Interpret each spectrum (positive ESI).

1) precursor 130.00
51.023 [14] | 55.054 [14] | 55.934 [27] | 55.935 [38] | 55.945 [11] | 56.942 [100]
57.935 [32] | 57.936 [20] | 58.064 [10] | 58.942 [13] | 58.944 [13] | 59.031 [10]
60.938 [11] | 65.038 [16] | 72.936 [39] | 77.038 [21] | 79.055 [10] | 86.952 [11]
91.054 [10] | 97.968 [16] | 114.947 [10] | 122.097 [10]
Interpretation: No confident match or formula. Retention time: 1087 s.

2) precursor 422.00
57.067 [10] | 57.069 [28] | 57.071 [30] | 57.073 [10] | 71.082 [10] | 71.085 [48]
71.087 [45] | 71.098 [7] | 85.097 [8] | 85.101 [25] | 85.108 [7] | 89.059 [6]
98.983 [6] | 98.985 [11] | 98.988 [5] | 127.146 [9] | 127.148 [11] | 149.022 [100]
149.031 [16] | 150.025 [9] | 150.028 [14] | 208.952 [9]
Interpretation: Fragments with one fitting formula: 127.148 C9H19+, 85.101 C6H13+, 57.069 C4H9+. Retention time: 1086 s.

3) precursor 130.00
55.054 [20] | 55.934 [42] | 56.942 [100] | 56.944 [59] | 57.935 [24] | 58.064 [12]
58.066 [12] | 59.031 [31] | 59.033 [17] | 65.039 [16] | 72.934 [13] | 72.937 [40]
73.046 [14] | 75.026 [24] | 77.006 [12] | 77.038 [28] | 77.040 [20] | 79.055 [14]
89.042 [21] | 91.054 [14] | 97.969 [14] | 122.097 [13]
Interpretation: Unknown. Retention time: 1088 s.

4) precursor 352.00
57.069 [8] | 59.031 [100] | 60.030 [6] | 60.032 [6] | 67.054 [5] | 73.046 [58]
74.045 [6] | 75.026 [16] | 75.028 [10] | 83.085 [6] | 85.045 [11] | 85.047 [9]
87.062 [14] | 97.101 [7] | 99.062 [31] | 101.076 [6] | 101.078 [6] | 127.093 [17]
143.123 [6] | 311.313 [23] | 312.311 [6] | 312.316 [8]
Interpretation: Fragments with one fitting formula: 97.101 C7H13+, 83.085 C6H11+, 67.054 C5H7+, 57.069 C4H9+. Retention time: 1086 s.

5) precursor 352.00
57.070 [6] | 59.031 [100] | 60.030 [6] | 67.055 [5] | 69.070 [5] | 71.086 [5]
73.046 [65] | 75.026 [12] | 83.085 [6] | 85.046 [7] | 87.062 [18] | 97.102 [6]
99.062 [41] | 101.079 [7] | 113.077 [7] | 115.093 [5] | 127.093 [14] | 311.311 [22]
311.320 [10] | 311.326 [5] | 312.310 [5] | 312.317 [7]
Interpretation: Fragments with one fitting formula: 97.102 C7H13+, 69.070 C5H9+, 57.070 C4H9+. Retention time: 1086 s.

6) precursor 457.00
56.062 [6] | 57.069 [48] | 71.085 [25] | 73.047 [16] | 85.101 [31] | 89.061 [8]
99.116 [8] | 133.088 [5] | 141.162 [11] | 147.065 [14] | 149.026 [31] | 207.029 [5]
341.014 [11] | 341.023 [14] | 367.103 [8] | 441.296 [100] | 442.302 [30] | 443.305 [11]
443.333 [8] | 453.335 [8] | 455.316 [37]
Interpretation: Fragments with one fitting formula: 147.065 C6H11O4+, 85.101 C6H13+, 57.069 C4H9+. Retention time: 1087 s.

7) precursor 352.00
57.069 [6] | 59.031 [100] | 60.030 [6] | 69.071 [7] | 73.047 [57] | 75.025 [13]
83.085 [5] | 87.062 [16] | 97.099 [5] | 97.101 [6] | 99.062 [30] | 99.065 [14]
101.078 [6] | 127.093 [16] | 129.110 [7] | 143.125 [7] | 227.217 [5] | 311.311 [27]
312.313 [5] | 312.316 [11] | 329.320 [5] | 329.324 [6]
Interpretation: Fragments with one fitting formula: 97.101 C7H13+, 57.069 C4H9+. Retention time: 1087 s.

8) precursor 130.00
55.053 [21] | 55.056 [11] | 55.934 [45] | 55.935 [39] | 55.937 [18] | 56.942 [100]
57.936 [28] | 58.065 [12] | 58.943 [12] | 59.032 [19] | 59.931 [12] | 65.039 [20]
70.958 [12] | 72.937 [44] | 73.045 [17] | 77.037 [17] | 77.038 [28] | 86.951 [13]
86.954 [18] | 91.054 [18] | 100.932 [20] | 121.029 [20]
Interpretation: Unknown. Retention time: 1087 s.

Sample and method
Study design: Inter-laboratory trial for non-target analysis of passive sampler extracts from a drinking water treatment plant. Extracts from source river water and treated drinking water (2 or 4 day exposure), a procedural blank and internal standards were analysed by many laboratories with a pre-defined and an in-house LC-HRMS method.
Sample metadata: method: in-house method, reversed-phase LC-HRMS; run type: blank
Accession: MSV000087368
